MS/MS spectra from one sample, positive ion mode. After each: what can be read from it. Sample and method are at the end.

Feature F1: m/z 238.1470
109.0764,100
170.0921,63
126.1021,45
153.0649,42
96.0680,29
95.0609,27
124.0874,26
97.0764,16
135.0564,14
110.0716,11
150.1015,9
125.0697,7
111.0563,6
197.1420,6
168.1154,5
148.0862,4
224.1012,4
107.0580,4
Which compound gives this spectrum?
Not annotated. RT = 0.2 min

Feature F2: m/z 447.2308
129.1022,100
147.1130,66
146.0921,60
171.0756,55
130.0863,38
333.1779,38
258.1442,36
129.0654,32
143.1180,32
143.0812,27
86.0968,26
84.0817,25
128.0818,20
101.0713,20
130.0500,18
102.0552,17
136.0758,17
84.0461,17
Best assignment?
Ranked ion formulas (unconfirmed): C19H32N6NaO5+ (score 0.20, explains 92%). By mass alone: 147.1130 C6H15N2O2+, 146.0921 C5H12N3O2+, 143.1180 C7H15N2O+, 143.0812 C6H11N2O2+, 136.0758 C8H10NO+, 130.0863 C6H12NO2+, 130.0500 C5H8NO3+, 129.1022 C6H13N2O+, 128.0818 C5H10N3O+, 102.0552 C4H8NO2+, 101.0713 C4H9N2O+, 86.0968 C5H12N+. RT = 0.3 min

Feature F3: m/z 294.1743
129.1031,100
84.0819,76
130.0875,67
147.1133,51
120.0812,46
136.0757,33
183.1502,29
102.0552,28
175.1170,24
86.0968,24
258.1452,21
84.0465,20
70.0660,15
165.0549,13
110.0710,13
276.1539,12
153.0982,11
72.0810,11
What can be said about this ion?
By mass alone: 120.0812 C8H10N+, 110.0710 C5H8N3+, 102.0552 C4H8NO2+, 86.0968 C5H12N+, 72.0810 C4H10N+. RT = 0.4 min

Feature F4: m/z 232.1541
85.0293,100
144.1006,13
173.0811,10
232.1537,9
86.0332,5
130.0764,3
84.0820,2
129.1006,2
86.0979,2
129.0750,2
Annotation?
Composition C11H22NO4+; not identified further. Class: Fatty Acyls. A better scan would help confirm this. RT = 0.6 min.
Fragment ions: 85.0293: C4H5O2+ (loss of C7H17NO2); 173.0811: C8H13O4+ (loss of C3H9N); 232.1537: C11H22NO4+ (precursor)

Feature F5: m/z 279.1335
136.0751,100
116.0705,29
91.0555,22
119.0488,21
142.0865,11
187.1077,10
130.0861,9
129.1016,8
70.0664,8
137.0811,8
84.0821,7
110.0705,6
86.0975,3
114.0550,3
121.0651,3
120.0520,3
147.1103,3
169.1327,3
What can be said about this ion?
[M+H]+ of C14H18N2O4; probably tyrosyl-proline, NC(Cc1ccc(O)cc1)C(=O)N1CCCC1C(=O)O or a near isomer. Class: Carboxylic acids and derivatives. A better scan would help confirm this. RT = 0.7 min.
Fragment ions: 116.0705: C5H10NO2+ (loss of C9H9NO2); 119.0488: C8H7O+ (loss of C6H12N2O3); 129.1016: C6H13N2O+ (loss of C8H6O3); 130.0861: C6H12NO2+ (loss of C8H7NO2); 136.0751: C8H10NO+ (loss of C6H9NO3); 142.0865: C7H12NO2+ (loss of C7H7NO2); 187.1077: C8H15N2O3+ (loss of C6H4O)
Possible structures for C14H18N2O4 [M+H]+ (probability): tyrosyl-proline, NC(Cc1ccc(O)cc1)C(=O)N1CCCC1C(=O)O (0.73); something else (0.27)

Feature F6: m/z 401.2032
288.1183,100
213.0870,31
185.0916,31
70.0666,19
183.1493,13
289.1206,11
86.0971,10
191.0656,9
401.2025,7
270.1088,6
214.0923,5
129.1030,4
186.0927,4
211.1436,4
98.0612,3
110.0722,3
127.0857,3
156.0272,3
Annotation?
Likely formula C17H28N4O7 ([M+H]+, ion C17H29N4O7+). RT = 0.8 min

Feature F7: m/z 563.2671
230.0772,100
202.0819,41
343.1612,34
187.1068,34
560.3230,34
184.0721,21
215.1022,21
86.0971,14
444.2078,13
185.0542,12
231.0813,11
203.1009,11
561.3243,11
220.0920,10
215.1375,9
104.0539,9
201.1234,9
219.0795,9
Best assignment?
By mass alone: 86.0971 C5H12N+. RT = 0.8 min

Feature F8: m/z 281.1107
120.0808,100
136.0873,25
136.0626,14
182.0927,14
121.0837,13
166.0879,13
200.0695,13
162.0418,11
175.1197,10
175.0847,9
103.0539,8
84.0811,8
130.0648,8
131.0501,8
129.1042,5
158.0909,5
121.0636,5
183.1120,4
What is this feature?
By mass alone: 136.0873 C7H10N3+, 130.0648 C9H8N+, 120.0808 C8H10N+, 103.0539 C8H7+, 84.0811 C5H10N+. RT = 1.0 min

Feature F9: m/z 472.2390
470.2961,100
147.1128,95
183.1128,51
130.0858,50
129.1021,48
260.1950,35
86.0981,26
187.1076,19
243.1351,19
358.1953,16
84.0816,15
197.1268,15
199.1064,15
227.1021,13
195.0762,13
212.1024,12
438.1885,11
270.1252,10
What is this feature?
By mass alone: 147.1128 C6H15N2O2+, 129.1021 C6H13N2O+. RT = 2.8 min

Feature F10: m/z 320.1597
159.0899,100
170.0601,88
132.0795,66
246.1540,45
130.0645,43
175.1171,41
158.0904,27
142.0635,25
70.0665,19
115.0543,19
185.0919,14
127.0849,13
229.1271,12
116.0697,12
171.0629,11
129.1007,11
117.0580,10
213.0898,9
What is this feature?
By mass alone: 115.0543 C9H7+. RT = 2.9 min

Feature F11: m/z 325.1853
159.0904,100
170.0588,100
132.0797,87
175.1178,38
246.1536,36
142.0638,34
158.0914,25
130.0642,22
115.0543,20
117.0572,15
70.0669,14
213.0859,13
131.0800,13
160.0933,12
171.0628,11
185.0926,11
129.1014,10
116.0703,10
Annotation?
By mass alone: 116.0703 C5H10NO2+, 115.0543 C9H7+. RT = 2.9 min

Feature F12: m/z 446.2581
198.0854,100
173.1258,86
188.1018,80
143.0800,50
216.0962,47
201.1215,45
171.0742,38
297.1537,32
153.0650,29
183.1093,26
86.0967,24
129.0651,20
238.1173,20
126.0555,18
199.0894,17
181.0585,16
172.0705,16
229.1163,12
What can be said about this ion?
By mass alone: 126.0555 C6H8NO2+, 86.0967 C5H12N+. RT = 2.9 min

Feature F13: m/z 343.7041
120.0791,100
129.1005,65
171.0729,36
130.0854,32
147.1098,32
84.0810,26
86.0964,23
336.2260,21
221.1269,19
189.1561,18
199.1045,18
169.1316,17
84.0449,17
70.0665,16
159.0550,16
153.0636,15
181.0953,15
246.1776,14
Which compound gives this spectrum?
By mass alone: 86.0964 C5H12N+, 84.0810 C5H10N+, 84.0449 C4H6NO+. RT = 3.0 min

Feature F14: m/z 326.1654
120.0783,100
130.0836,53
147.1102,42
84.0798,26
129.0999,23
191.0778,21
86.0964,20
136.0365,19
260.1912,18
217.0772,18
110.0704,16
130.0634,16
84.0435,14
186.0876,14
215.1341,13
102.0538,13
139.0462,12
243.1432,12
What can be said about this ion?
By mass alone: 86.0964 C5H12N+. RT = 3.2 min

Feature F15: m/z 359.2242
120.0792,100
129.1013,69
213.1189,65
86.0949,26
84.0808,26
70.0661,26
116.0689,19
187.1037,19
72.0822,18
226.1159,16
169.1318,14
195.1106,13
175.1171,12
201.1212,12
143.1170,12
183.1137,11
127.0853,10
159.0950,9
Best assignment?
By mass alone: 84.0808 C5H10N+. RT = 3.3 min

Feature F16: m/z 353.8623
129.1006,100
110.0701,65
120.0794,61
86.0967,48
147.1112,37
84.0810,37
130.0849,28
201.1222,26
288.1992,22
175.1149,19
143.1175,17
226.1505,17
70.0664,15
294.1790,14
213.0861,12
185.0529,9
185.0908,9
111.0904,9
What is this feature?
By mass alone: 86.0967 C5H12N+, 84.0810 C5H10N+. RT = 3.3 min

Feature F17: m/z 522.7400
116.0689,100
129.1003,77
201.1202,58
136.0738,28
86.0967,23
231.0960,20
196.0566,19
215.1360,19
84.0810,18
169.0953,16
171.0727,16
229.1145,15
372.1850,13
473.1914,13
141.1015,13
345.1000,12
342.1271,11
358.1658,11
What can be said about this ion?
By mass alone: 86.0967 C5H12N+, 84.0810 C5H10N+. RT = 3.3 min

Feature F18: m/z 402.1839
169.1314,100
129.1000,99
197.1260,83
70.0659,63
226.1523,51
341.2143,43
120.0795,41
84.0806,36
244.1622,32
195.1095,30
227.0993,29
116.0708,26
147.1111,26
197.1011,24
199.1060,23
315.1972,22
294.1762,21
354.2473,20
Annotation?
Losses from the precursor: C6H8O6 to 226.1523, C8H13NO5 to 199.1060. By mass alone: 116.0708 C5H10NO2+, 84.0806 C5H10N+, 70.0659 C4H8N+. RT = 3.3 min

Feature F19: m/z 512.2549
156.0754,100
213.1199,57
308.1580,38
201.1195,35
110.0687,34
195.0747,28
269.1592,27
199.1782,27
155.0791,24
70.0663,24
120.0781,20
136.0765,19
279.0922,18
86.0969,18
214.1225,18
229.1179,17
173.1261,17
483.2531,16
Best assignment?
By mass alone: 136.0765 C8H10NO+, 86.0969 C5H12N+. RT = 3.5 min

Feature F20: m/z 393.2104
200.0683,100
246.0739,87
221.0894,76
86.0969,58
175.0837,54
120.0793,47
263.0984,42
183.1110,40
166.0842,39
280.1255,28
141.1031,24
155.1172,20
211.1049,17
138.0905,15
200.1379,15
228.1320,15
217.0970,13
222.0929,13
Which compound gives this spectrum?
By mass alone: 141.1031 C7H13N2O+, 86.0969 C5H12N+. RT = 3.6 min

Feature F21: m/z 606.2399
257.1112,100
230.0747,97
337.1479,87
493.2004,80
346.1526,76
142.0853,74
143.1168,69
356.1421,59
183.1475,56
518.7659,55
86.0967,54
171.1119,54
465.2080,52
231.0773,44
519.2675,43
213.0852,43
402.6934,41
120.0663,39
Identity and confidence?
By mass alone: 120.0663 C4H10NO3+, 86.0967 C5H12N+. RT = 3.6 min

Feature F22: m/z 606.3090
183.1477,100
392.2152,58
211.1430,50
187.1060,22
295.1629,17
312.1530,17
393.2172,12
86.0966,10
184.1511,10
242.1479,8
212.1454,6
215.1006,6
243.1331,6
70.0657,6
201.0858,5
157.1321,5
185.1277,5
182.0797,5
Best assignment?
By mass alone: 86.0966 C5H12N+, 70.0657 C4H8N+. RT = 3.7 min

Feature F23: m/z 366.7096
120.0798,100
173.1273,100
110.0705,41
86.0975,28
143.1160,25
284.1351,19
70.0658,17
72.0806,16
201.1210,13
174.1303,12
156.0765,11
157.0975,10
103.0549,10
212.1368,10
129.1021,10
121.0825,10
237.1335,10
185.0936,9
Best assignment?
By mass alone: 157.0975 C7H13N2O2+, 156.0765 C6H10N3O2+, 103.0549 C8H7+, 72.0806 C4H10N+, 70.0658 C4H8N+. RT = 3.8 min

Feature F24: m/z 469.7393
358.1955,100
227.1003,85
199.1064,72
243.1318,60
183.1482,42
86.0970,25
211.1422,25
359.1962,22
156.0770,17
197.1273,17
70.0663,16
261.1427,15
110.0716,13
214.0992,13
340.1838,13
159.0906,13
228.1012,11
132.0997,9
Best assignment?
By mass alone: 156.0770 C6H10N3O2+, 110.0716 C5H8N3+, 86.0970 C5H12N+. RT = 3.8 min

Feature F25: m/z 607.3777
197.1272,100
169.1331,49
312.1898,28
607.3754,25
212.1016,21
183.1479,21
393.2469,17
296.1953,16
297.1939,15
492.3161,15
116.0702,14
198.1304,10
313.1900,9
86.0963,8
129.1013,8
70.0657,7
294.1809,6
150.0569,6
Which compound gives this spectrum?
By mass alone: 116.0702 C5H10NO2+, 86.0963 C5H12N+, 70.0657 C4H8N+. RT = 3.9 min

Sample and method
Source given for the study: food metagenome
Instrument: maXis
Strain: conventional ground beef
Method: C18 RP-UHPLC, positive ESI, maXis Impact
Material: ground meat
Extract: ethanol-water (19:1)
Data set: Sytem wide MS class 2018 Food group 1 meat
Keywords: meat, food, GFOP
Repository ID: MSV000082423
